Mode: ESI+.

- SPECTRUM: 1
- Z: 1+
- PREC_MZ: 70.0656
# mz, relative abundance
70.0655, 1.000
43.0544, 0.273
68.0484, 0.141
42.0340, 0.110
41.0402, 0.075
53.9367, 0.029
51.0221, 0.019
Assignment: Tentative composition C4H8N+. The call may need more than this one scan.
Possible structures for C4H7N [M+H]+ (probability): Butyronitrile, CCCC#N (0.15) | not listed (0.85)

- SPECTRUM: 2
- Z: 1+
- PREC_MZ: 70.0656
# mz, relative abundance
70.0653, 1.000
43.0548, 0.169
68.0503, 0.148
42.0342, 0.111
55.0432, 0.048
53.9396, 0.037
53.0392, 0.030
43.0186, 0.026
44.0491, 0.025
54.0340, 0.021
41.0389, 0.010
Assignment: Fragment formulas: 54.0340 C3H4N+, 53.0392 C4H5+, 44.0491 C2H6N+, 43.0548 C3H7+, 42.0342 C2H4N+, 41.0389 C3H5+. C4H8N+; most likely C4H7N as [M+H]+. No structure assigned.
Possible structures for C4H7N [M+H]+ (probability): 1-Pyrroline, C1=NCCC1 (0.22) | not listed (0.78)

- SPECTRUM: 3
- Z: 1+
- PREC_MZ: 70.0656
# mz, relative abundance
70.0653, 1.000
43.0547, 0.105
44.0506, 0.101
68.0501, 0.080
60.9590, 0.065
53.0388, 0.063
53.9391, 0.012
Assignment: Tentative composition C4H8N+. The call may need more than this one scan.

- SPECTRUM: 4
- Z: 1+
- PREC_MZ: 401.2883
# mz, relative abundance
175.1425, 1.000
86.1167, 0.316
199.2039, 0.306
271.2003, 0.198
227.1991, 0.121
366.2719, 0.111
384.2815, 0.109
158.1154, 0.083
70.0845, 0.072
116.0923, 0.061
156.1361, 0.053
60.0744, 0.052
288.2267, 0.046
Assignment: isoleucylleucylarginine, CCC(C)C(N)C(=O)NC(CC(C)C)C(=O)NC(CCCN=C(N)N)C(=O)O or a close isomer (C18H36N6O4, [M+H]+). Class: Polypeptides. This scan alone may not settle the call.
Possible structures for C18H36N6O4 [M+H]+ (probability): leucylleucylarginine, CC(C)CC(N)C(=O)NC(CC(C)C)C(=O)NC(CCCN=C(N)N)C(=O)O (0.30) | isoleucylleucylarginine, CCC(C)C(N)C(=O)NC(CC(C)C)C(=O)NC(CCCN=C(N)N)C(=O)O (0.04) | leucylisoleucylarginine, CCC(C)C(NC(=O)C(N)CC(C)C)C(=O)NC(CCCN=C(N)N)C(=O)O (0.03) | not listed (0.63)

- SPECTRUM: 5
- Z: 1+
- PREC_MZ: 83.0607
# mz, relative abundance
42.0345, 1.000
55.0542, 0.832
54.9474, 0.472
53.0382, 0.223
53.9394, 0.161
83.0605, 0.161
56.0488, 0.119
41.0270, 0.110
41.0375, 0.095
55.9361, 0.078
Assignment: Fragment formulas: 56.0488 C3H6N+, 42.0345 C2H4N+, 41.0375 C3H5+. The ion is C4H7N2+.

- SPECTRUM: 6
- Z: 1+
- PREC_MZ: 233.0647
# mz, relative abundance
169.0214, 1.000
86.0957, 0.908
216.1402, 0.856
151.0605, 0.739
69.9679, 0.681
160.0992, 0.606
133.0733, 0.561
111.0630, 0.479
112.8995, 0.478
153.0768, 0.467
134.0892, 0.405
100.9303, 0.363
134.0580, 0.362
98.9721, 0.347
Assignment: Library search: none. No confident formula. Fragments with one fitting formula: 153.0768 C6H9N4O+.

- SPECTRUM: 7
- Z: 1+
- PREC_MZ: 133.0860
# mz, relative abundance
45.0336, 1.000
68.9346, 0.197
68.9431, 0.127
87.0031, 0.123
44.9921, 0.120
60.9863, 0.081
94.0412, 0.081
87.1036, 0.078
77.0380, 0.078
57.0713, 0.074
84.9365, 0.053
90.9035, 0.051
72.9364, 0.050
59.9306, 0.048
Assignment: C6H13O3+; most likely C6H12O3 as [M+H]+. No structure assigned.
Possible structures for C6H12O3 [M+H]+ (probability): Paraldehyde, CC1OC(C)OC(C)O1 (0.23) | 9-Crown-3, C1COCCOCCO1 (0.06) | CCOC(=O)CC(C)O (0.03) | not listed (0.68)

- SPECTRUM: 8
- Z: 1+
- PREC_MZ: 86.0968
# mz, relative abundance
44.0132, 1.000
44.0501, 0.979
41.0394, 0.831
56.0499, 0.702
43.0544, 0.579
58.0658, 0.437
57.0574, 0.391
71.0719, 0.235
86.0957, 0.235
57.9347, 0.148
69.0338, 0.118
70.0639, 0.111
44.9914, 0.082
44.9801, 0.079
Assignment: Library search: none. No confident formula. Neutral losses: C2H4 to 58.0658, C3H6 to 44.0501, C2H7N to 41.0394. Fragments with one fitting formula: 56.0499 C3H6N+, 44.0501 C2H6N+, 43.0544 C3H7+.

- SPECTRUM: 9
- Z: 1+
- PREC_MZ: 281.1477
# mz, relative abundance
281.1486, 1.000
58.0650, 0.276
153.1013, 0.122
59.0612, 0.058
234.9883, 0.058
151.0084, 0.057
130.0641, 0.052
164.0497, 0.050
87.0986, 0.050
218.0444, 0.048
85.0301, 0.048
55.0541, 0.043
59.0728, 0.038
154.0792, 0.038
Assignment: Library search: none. No confident formula. Fragments with one fitting formula: 58.0650 C3H8N+, 55.0541 C4H7+.

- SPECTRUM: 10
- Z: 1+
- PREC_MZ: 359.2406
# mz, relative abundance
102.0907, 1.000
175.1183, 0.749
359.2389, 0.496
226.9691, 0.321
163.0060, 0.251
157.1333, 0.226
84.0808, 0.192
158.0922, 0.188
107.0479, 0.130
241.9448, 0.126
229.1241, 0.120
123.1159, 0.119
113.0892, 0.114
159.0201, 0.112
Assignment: Fragments: 175.1183 C6H15N4O2+, 158.0922 C6H12N3O2+, 157.1333 C8H17N2O+, 123.1159 C9H15+, 102.0907 C5H12NO+, 84.0808 C5H10N+. Tentative composition C15H31N6O4+.
Possible structures for C15H30N6O4 [M+H]+ (probability): alanylleucylarginine, CC(C)CC(NC(=O)C(C)N)C(=O)NC(CCCN=C(N)N)C(=O)O (0.15) | leucylalanylarginine, CC(C)CC(N)C(=O)NC(C)C(=O)NC(CCCN=C(N)N)C(=O)O (0.07) | alanylisoleucylarginine, CCC(C)C(NC(=O)C(C)N)C(=O)NC(CCCN=C(N)N)C(=O)O (0.05) | not listed (0.73)

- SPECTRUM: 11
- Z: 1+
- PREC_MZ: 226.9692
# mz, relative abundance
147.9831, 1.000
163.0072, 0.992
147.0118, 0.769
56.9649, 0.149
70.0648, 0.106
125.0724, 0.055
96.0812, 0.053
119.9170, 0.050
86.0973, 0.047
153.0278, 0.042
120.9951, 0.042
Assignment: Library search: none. No confident formula. Neutral losses: SO3 to 147.0118.

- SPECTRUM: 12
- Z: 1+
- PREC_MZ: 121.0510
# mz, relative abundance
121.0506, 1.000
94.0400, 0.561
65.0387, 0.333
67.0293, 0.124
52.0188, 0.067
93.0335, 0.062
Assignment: Fragment formulas: 94.0400 C4H4N3+, 67.0293 C3H3N2+, 52.0188 C3H2N+. Likely Purine, c1ncc2nc[nH]c2n1 (C5H4N4, [M+H]+).
Possible structures for C5H4N4 [M+H]+ (probability): Purine, c1ncc2nc[nH]c2n1 (0.81) | not listed (0.19)

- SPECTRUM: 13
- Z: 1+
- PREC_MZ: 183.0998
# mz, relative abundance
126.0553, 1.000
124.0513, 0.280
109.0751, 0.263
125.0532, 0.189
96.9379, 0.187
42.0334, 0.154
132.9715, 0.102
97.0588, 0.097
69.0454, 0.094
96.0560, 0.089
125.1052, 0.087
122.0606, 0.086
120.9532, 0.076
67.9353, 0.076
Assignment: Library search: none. No confident formula. Fragments with one fitting formula: 126.0553 C6H8NO2+, 122.0606 C7H8NO+.

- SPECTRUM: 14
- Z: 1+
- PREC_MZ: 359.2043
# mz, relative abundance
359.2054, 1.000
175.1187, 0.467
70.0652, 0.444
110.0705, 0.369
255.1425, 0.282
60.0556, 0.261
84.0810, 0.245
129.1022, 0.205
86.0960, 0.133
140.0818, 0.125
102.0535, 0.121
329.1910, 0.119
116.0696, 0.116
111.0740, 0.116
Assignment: [M+H]+ of C14H26N6O5; a weak lead is Ser-Pro-Arg, NC(N)=NCCCC(NC(=O)C1CCCN1C(=O)C(N)CO)C(=O)O or something close to it. Class: Polypeptides. This scan alone may not settle the call.
Possible structures for C14H26N6O5 [M+H]+ (probability): Ser-Pro-Arg, NC(N)=NCCCC(NC(=O)C1CCCN1C(=O)C(N)CO)C(=O)O (0.57) | not listed (0.43)

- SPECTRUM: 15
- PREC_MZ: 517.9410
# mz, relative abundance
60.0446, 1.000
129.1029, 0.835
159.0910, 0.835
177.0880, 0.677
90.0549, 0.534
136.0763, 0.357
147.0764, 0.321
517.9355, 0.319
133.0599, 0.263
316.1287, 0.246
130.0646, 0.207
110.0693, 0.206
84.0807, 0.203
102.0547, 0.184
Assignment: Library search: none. No confident formula. Fragments with one fitting formula: 159.0910 C10H11N2+, 147.0764 C5H11N2O3+, 130.0646 C9H8N+, 102.0547 C4H8NO2+, 90.0549 C3H8NO2+, 84.0807 C5H10N+, 60.0446 C2H6NO+. Commonly read as 159.0910 (tryptophan immonium), 130.0646 (indole methylene), 84.0807 (lysine or pipecolate immonium), though other structures fit.

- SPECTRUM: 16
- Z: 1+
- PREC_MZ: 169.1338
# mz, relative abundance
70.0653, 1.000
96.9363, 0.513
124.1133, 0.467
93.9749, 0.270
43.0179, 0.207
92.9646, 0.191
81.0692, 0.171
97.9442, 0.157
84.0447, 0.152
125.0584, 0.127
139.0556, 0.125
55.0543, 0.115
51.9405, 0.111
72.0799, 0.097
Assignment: Tentative composition C9H17N2O+. The call may need more than this one scan.

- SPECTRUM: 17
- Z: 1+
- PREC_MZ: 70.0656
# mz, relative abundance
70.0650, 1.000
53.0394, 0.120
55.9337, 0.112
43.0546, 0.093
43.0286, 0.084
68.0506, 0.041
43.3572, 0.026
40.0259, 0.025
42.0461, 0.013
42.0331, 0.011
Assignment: The ion is C4H8N+. May be an in-source fragment.

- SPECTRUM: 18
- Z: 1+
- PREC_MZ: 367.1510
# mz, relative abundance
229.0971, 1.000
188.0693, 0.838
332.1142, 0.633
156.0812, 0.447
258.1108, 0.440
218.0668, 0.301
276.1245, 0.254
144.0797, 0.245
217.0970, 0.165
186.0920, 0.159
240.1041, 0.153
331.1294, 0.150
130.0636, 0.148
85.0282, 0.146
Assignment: Tentative composition C17H23N2O7+. The call may need more than this one scan.

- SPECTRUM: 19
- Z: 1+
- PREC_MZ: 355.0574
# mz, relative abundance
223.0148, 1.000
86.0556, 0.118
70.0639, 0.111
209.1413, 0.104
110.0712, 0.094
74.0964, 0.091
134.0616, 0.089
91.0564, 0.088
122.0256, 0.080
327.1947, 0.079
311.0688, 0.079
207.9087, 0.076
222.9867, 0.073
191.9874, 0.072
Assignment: [M+Na]+ of C12H16N2O7S; best candidate, uncertain: COC(=O)Cc1cn(C2OC(CO)C(O)C2O)c(=S)[nH]c1=O.

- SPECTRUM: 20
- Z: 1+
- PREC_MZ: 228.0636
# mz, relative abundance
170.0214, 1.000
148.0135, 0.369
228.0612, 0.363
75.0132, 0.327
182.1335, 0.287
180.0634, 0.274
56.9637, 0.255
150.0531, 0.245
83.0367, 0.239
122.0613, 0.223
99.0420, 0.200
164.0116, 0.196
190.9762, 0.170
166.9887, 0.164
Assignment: Tentative composition C11H11NNaO3+.

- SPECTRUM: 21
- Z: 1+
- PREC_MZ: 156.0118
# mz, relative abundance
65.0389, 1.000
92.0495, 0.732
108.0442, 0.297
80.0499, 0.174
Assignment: Assigned ions: 108.0442 C6H6NO+, 92.0495 C6H6N+, 80.0499 C5H6N+, 65.0389 C5H5+. [M+H-H2O]+ of C6H7NO3S; best candidate, uncertain: Aniline-2-sulfonic acid, Nc1ccccc1S(=O)(=O)O. Class: Benzene and substituted derivatives.
Possible structures for C6H7NO3S [M+H-H2O]+ (probability): Aniline-2-sulfonic acid, Nc1ccccc1S(=O)(=O)O (0.51) | Sulfanilic acid, Nc1ccc(S(=O)(=O)O)cc1 (0.05) | not listed (0.44)

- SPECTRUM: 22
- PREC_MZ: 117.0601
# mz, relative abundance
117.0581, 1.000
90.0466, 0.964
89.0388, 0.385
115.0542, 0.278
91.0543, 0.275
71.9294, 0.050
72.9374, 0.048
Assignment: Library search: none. No confident formula.

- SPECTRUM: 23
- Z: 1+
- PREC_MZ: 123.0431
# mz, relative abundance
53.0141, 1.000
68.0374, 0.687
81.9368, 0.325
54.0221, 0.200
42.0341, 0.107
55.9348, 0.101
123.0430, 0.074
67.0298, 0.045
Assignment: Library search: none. No confident formula. Fragments with one fitting formula: 53.0141 C2HN2+, 42.0341 C2H4N+.

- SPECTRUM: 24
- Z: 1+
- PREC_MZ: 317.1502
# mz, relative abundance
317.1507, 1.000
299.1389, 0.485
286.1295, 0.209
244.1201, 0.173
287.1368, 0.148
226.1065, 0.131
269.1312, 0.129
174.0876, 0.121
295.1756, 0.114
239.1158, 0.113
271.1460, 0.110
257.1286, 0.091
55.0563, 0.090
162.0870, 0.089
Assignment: Fragment formulas: 299.1389 C17H19N2O3+, 257.1286 C15H17N2O2+, 226.1065 C11H16NO4+. C17H21N2O4+; most likely C17H20N2O4 as [M+H]+. No structure assigned.

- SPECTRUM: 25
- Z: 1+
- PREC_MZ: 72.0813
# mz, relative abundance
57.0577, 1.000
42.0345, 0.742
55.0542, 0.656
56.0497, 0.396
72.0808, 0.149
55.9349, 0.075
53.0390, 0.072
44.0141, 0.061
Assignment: Peaks explained: 56.0497 C3H6N+, 55.0542 C4H7+, 42.0345 C2H4N+. C4H10N+; most likely C4H9N as [M+H]+. No structure assigned.

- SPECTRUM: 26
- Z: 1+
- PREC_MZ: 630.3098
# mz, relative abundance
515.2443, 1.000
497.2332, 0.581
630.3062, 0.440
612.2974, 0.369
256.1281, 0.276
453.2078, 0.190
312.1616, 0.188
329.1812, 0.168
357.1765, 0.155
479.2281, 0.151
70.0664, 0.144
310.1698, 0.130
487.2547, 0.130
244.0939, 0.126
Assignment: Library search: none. No confident formula. Neutral losses: H2O to 612.2974.

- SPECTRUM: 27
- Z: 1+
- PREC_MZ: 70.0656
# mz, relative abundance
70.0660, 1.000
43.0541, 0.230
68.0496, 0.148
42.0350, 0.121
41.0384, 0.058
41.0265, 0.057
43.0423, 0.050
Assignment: Fragment formulas: 43.0541 C3H7+, 41.0384 C3H5+. C4H8N+; most likely C4H7N as [M+H]+. No structure assigned.
Possible structures for C4H7N [M+H]+ (probability): Butyronitrile, CCCC#N (0.34) | 1-Pyrroline, C1=NCCC1 (0.04) | not listed (0.62)

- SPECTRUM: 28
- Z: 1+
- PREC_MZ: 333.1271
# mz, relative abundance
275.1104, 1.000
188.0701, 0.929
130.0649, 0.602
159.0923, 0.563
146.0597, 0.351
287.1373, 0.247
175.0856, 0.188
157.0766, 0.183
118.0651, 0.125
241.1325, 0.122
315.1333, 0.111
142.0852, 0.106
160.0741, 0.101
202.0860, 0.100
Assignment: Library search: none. No confident formula. Fragments with one fitting formula: 130.0649 C9H8N+, 118.0651 C8H8N+. Commonly read as 130.0649 (indole methylene), though other structures fit.

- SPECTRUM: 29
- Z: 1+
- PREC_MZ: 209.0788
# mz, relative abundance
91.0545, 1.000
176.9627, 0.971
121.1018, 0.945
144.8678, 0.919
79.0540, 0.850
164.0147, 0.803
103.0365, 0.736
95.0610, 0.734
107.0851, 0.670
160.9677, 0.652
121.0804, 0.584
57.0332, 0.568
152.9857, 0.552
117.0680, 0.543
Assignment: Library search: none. No confident formula. Fragments with one fitting formula: 107.0851 C8H11+, 79.0540 C6H7+, 57.0332 C3H5O+.

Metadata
Organism or sample type: Homo sapiens
Instrument: 6545 Q-TOF LC/MS
Dose: 40 uL injection
Title: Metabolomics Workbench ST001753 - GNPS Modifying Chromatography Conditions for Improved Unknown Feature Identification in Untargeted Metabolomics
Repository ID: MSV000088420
